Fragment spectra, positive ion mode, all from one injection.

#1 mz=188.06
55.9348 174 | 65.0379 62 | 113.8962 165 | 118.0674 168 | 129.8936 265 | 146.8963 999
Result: Reads as inorganic or metal-containing ion. Estimated probability 0.80. Elutes at 10.0 min.

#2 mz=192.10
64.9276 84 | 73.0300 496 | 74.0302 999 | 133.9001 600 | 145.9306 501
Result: Reads as inorganic or metal-containing ion. A better scan would help confirm this. Estimated probability 0.78. Elutes at 10.0 min.

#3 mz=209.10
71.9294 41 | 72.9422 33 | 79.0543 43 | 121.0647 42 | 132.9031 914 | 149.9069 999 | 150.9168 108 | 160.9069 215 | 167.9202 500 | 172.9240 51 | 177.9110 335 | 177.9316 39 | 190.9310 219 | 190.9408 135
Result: Reads as inorganic or metal-containing ion. Estimated probability 0.80. Elutes at 10.0 min.

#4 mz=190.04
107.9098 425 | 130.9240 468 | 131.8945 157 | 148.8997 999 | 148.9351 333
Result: Reads as inorganic or metal-containing ion. Estimated probability 0.80. Elutes at 10.0 min.

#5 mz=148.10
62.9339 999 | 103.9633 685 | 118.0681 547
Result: Reads as inorganic or metal-containing ion. A better scan would help confirm this. Estimated probability 0.78. Elutes at 10.0 min.

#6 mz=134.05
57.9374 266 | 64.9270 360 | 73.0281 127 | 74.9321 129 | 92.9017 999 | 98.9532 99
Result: Reads as inorganic or metal-containing ion. Estimated probability 0.80. Elutes at 10.0 min.

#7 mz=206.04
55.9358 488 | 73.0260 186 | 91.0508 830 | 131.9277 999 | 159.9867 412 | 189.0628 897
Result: Reads as inorganic or metal-containing ion. A better scan would help confirm this. Estimated probability 0.78. Elutes at 10.0 min.

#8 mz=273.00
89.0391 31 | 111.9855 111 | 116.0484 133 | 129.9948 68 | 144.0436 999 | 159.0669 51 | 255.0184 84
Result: Reads as inorganic or metal-containing ion. A better scan would help confirm this. Estimated probability 0.78. Elutes at 10.0 min.

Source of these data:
Organism: Mus musculus
Mass spectrometer: ABI Sciex 5600 TripleTOF
Preparation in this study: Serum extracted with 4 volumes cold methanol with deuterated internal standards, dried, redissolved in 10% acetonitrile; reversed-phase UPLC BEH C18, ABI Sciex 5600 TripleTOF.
Treatment: none (chow diet)
Material: serum
Genotype: Ahr heterozygous (Ahr+/-)
Run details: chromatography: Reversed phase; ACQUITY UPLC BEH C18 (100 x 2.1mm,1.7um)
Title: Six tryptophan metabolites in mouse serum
